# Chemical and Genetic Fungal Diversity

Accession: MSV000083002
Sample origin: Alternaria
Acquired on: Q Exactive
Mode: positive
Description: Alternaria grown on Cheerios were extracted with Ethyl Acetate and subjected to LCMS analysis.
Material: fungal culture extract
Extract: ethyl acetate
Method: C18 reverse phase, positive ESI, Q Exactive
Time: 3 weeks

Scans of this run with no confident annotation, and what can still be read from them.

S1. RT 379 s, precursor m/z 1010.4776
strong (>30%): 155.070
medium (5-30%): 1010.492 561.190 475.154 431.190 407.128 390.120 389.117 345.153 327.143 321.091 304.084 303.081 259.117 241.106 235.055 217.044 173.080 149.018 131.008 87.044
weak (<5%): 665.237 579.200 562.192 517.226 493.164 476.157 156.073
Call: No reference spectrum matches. Formula: undetermined. Fragments with one fitting formula: 155.070 C8H11O3+, 87.044 C4H7O2+.

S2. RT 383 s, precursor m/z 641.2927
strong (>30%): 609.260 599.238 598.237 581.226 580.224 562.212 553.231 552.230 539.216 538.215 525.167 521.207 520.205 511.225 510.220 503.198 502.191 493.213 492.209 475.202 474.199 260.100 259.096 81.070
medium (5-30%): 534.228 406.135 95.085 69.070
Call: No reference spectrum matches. Formula: undetermined. Fragments with one fitting formula: 95.085 C7H11+, 81.070 C6H9+, 69.070 C5H9+.

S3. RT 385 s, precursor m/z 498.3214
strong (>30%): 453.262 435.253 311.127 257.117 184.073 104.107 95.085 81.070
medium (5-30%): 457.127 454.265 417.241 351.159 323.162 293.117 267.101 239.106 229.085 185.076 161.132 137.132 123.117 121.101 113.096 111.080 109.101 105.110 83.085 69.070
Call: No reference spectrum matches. Candidate ion formulas, none certain: C30H44NO5+ 0.23. Fragments with one fitting formula: 161.132 C12H17+, 137.132 C10H17+, 123.117 C9H15+, 121.101 C9H13+, 113.096 C7H13O+, 111.080 C7H11O+, 109.101 C8H13+, 104.107 C5H14NO+, 95.085 C7H11+, 83.085 C6H11+, 81.070 C6H9+, 69.070 C5H9+. Commonly read as 104.107 (choline), though other structures fit.

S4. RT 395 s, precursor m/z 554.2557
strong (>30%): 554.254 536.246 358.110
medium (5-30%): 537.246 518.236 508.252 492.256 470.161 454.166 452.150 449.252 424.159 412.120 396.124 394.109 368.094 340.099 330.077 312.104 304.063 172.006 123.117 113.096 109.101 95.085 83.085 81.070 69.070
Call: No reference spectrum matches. Candidate ion formulas, none certain: C31H40NO6S+ 0.60. If C31H40NO6S+: fragment formulas: 536.246 C31H38NO5S+, 518.236 C31H36NO4S+, 508.252 C30H38NO4S+, 492.256 C30H38NO3S+, 470.161 C25H28NO6S+, 454.166 C25H28NO5S+, 412.120 C22H22NO5S+, 394.109 C22H20NO4S+, 368.094 C20H18NO4S+, 358.110 C19H20NO4S+, 340.099 C19H18NO3S+, 312.104 C18H18NO2S+, 304.063 C15H14NO4S+, 172.006 C6H6NO3S+, 123.117 C9H15+, 113.096 C7H13O+, 109.101 C8H13+, 95.085 C7H11+, 83.085 C6H11+, 81.070 C6H9+, 69.070 C5H9+. Losses from the precursor: H2O to 536.246, 2 H2O to 518.236, CH2O2 to 508.252.

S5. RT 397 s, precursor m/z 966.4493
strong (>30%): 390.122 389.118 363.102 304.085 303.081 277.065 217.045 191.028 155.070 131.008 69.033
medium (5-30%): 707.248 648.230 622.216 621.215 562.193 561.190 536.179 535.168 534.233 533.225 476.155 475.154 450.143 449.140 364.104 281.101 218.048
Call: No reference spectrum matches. Formula: undetermined. Fragments with one fitting formula: 155.070 C8H11O3+, 69.033 C4H5O+.

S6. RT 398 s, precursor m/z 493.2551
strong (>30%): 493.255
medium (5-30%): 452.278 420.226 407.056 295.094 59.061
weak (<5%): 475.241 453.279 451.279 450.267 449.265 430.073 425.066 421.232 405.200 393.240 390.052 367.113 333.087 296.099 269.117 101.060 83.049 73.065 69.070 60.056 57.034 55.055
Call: Ion C28H38NaO6+, likely [M+Na]+ of C28H38O6; structure open.

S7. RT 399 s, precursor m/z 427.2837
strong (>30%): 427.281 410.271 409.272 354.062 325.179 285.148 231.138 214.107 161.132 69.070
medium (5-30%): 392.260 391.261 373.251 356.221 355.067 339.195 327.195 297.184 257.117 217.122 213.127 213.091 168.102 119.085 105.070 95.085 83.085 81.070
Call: Ion formula probably C27H39O4+. (p = 0.81).
Peak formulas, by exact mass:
  69.070 = C5H9+
  81.070 = C6H9+
  83.085 = C6H11+
  95.085 = C7H11+
  105.070 = C8H9+
  119.085 = C9H11+
  161.132 = C12H17+
  213.091 = C14H13O2+
  213.127 = C15H17O+
  217.122 = C14H17O2+
  231.138 = C15H19O2+
  257.117 = C16H17O3+
  285.148 = C18H21O3+
  297.184 = C20H25O2+
  325.179 = C21H25O3+
  327.195 = C21H27O3+
  339.195 = C22H27O3+
  373.251 = C27H33O+
  409.272 = C27H37O3+
  427.281 = C27H39O4+ precursor
Possible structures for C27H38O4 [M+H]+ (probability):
  1-hydroxy-25,27-didehydrovitamin D3 26,23-lactone, C=C1CC(CC(C)C2CCC3C(=CC=C4CC(O)CC(O)C4=C)CCCC32C)OC1=O: 15%
  other: 85%

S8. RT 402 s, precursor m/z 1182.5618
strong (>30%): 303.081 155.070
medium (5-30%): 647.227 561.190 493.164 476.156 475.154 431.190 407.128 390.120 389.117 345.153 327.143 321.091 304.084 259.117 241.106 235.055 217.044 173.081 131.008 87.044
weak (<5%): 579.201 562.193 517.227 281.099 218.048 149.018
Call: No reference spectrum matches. Formula: undetermined. Fragments with one fitting formula: 173.081 C8H13O4+, 155.070 C8H11O3+, 87.044 C4H7O2+.

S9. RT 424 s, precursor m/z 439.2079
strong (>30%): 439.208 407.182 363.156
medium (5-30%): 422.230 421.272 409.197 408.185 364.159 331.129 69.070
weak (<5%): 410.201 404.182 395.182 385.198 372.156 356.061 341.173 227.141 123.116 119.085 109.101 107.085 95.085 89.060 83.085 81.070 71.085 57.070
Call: Ion formula probably C24H32NaO6+. Another ion of the same compound would help confirm this. (p = 0.73).
Peak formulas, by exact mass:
  69.070 = C5H9+
  363.156 = C21H24NaO4+
  407.182 = C23H28NaO5+
  409.197 = C23H30NaO5+
  439.208 = C24H32NaO6+ precursor

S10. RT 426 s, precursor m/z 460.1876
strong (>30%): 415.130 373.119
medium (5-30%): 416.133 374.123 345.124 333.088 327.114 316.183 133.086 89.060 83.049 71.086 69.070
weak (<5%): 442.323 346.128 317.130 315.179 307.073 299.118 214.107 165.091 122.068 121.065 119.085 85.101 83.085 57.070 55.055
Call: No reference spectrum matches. Candidate ion formulas, none certain: C24H31NO6P+ 0.16. Losses from the precursor: C2H7N to 415.130. Fragments with one fitting formula: 133.086 C6H13O3+, 89.060 C4H9O2+, 83.049 C5H7O+, 71.086 C5H11+, 69.070 C5H9+.

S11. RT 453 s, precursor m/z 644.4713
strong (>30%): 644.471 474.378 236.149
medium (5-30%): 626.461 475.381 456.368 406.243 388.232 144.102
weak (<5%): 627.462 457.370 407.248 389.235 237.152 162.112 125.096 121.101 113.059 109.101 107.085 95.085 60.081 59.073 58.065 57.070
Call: Ion formula probably C35H66NO9+.
Peak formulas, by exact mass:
  58.065 = C3H8N+
  144.102 = C7H14NO2+
  162.112 = C7H16NO3+
  236.149 = C10H22NO5+
  388.232 = C19H34NO7+
  406.243 = C19H36NO8+
  456.368 = C26H50NO5+
  474.378 = C26H52NO6+
  626.461 = C35H64NO8+
  644.471 = C35H66NO9+ precursor

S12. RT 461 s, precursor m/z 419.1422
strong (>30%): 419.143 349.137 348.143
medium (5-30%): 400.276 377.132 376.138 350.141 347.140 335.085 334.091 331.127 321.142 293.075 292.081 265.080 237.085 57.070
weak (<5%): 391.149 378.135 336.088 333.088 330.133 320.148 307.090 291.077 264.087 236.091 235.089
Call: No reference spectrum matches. Formula: undetermined. Losses from the precursor: C2H2O to 377.132. Fragments with one fitting formula: 57.070 C4H9+.

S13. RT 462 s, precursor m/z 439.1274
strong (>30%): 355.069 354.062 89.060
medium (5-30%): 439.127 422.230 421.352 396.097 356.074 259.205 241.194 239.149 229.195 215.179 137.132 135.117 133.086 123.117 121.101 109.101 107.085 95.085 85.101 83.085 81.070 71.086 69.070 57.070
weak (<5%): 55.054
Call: Ion formula probably C23H25ClNaO5+. (p = 0.83).
Peak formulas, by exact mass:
  57.070 = C4H9+
  69.070 = C5H9+
  71.086 = C5H11+
  81.070 = C6H9+
  83.085 = C6H11+
  85.101 = C6H13+
  95.085 = C7H11+
  107.085 = C8H11+
  109.101 = C8H13+
  121.101 = C9H13+
  123.117 = C9H15+
  135.117 = C10H15+
  137.132 = C10H17+
  215.179 = C16H23+
  354.062 = C18H16ClNaO4+•
  355.069 = C18H17ClNaO4+
  439.127 = C23H25ClNaO5+ precursor

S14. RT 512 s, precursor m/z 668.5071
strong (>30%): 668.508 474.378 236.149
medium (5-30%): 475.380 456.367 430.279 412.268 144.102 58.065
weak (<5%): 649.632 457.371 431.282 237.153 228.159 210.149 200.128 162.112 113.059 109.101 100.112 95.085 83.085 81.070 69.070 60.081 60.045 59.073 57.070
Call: Ion formula probably C38H70NO8+. This scan alone may not settle the call. (p = 0.80).
Peak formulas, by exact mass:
  58.065 = C3H8N+
  60.045 = C2H6NO+
  144.102 = C7H14NO2+
  162.112 = C7H16NO3+
  210.149 = C12H20NO2+
  236.149 = C10H22NO5+
  412.268 = C22H38NO6+
  430.279 = C22H40NO7+
  456.367 = C26H50NO5+
  474.378 = C26H52NO6+
  668.508 = C38H70NO8+ precursor

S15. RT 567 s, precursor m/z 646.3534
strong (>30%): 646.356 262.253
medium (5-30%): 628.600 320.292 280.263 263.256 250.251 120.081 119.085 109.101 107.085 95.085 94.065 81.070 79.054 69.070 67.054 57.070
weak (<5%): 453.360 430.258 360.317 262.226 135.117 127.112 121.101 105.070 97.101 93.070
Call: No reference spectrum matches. Formula: undetermined. Fragments with one fitting formula: 120.081 C8H10N+, 119.085 C9H11+, 109.101 C8H13+, 107.085 C8H11+, 95.085 C7H11+, 94.065 C6H8N+, 81.070 C6H9+, 79.054 C6H7+, 69.070 C5H9+, 67.054 C5H7+, 57.070 C4H9+.

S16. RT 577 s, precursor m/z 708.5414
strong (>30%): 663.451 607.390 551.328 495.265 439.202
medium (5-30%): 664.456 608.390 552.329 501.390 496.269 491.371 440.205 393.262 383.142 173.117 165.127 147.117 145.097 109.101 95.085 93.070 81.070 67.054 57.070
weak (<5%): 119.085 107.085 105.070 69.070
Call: The ion is C41H74NO8+. This scan alone may not settle the call. Some main peaks are unassigned, so the spectrum may be mixed.

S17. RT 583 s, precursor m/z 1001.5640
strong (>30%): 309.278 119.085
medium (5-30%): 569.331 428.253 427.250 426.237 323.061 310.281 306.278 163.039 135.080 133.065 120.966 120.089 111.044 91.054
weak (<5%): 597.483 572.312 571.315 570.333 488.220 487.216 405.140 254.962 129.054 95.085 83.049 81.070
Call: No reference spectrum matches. Formula: undetermined. Fragments with one fitting formula: 135.080 C9H11O+, 119.085 C9H11+, 111.044 C6H7O2+, 91.054 C7H7+.

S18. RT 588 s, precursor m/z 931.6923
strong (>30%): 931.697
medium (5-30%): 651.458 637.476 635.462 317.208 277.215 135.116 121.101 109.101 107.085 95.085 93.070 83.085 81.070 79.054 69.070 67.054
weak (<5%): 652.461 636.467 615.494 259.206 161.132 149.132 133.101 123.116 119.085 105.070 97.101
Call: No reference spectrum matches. Formula: undetermined. Fragments with one fitting formula: 161.132 C12H17+, 149.132 C11H17+, 135.116 C10H15+, 133.101 C10H13+, 123.116 C9H15+, 121.101 C9H13+, 119.085 C9H11+, 109.101 C8H13+, 107.085 C8H11+, 105.070 C8H9+, 97.101 C7H13+, 95.085 C7H11+, 93.070 C7H9+, 83.085 C6H11+, 81.070 C6H9+, 79.054 C6H7+, 69.070 C5H9+, 67.054 C5H7+.

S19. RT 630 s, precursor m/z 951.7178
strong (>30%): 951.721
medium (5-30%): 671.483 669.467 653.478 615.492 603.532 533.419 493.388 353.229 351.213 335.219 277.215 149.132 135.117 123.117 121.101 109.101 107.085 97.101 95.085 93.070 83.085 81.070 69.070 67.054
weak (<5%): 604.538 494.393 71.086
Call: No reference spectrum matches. Formula: undetermined. Fragments with one fitting formula: 149.132 C11H17+, 135.117 C10H15+, 123.117 C9H15+, 121.101 C9H13+, 109.101 C8H13+, 107.085 C8H11+, 97.101 C7H13+, 95.085 C7H11+, 93.070 C7H9+, 83.085 C6H11+, 81.070 C6H9+, 71.086 C5H11+, 69.070 C5H9+, 67.054 C5H7+.
